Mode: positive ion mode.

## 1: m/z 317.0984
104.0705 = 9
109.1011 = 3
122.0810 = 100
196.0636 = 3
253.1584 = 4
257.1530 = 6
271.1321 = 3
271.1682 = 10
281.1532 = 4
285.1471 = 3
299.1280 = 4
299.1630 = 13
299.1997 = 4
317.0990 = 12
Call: Ion formula probably C15H18NaO6+. This ion alone may not settle the call. Some main peaks are unassigned, so the spectrum may be mixed. tR 956 s.

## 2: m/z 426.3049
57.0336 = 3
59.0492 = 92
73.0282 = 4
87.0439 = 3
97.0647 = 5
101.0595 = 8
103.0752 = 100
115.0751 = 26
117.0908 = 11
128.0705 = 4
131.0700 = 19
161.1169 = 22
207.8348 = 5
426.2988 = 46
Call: C20H44NO8+; most likely C20H40O8 as [M+NH4]+. No structure assigned. (p = 0.81). tR 956 s.
Annotated peaks: 59.0492 C3H7O+; 97.0647 C6H9O+; 101.0595 C5H9O2+; 103.0752 C5H11O2+; 115.0751 C6H11O2+; 117.0908 C6H13O2+; 131.0700 C6H11O3+; 161.1169 C8H17O3+

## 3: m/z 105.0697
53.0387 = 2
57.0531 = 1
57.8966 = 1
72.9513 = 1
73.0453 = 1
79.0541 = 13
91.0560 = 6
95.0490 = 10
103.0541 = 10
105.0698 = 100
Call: Ion formula C8H9+; adduct and structure open. This scan alone may not settle the call. tR 959 s.

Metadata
Acquired on: Q Exactive HF
Extract: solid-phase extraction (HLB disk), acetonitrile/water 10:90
Material: river surface water
Method: LC-HRMS Q Exactive HF, positive mode
Setting: river, Luxembourg monitoring
Data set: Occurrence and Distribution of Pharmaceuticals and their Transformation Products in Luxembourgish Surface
